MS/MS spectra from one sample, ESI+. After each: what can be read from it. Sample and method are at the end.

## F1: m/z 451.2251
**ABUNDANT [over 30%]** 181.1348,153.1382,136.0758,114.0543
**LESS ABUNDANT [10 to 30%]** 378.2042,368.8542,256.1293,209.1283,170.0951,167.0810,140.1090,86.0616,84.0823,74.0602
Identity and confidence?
Small ions: 170.0951 C12H12N+, 153.1382 C9H17N2+, 136.0758 C8H10NO+, 114.0543 C5H8NO2+, 74.0602 C3H8NO+. Formula: undetermined. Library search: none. Eluted at 135 s.

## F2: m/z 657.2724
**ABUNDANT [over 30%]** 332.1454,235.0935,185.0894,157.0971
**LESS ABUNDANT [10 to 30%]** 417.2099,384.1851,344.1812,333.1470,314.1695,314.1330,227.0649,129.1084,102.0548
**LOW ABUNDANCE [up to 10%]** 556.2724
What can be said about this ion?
Small ions: 102.0548 C4H8NO2+. Formula: undetermined. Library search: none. Eluted at 144 s.

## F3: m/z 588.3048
**ABUNDANT [over 30%]** 344.1807 [C15H26N3O6+],229.1534 [C11H21N2O3+],227.1036 [C13H13N3O+•],217.1324 [C13H17N2O+],70.0654 [C4H8N+]
**LESS ABUNDANT [10 to 30%]** 491.2447,440.2509,345.1835,229.1171 [C10H17N2O4+],199.1072 [C9H15N2O3+],197.1265 [C8H15N5O+•],197.0714 [C12H9N2O+],183.1496 [C10H19N2O+],155.0814 [C7H11N2O2+]
Which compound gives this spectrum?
Likely formula C29H41N5O8 ([M+H]+, ion C29H42N5O8+). A better scan would help confirm this. Confidence 0.81. Eluted at 190 s.

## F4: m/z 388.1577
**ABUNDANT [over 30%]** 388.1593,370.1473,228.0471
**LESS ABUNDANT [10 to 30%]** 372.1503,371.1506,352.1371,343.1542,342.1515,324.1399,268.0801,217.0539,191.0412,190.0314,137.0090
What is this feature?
Precursor loses H2O to 370.1473, 2 H2O to 352.1371, CH2O2 to 342.1515. Tentative formulas, best first: C15H27NNaO9+ (66% of fragment height). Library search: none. Eluted at 411 s.

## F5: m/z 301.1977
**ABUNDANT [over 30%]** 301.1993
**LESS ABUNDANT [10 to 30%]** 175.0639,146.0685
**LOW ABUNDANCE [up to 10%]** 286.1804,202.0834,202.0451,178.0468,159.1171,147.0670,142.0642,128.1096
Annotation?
Small ions: 159.1171 C12H15+. Formula: undetermined. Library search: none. Eluted at 615 s.

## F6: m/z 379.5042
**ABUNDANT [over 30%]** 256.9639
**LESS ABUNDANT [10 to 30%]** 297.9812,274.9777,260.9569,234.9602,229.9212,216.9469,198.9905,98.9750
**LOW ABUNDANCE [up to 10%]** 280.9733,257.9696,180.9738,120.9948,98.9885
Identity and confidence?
Likely inorganic or metal-containing ion. Confidence 0.65. Eluted at 825 s.

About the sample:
Organism: Pseudomonas aeruginosa
Acquired on: impact
Preparation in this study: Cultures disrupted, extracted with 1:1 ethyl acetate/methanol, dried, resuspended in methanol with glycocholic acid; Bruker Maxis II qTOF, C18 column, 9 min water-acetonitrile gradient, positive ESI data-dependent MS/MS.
Time: 72 h
Medium: LB
Setting: static 24-well plate, 37 C
Strain: PAO1
Study: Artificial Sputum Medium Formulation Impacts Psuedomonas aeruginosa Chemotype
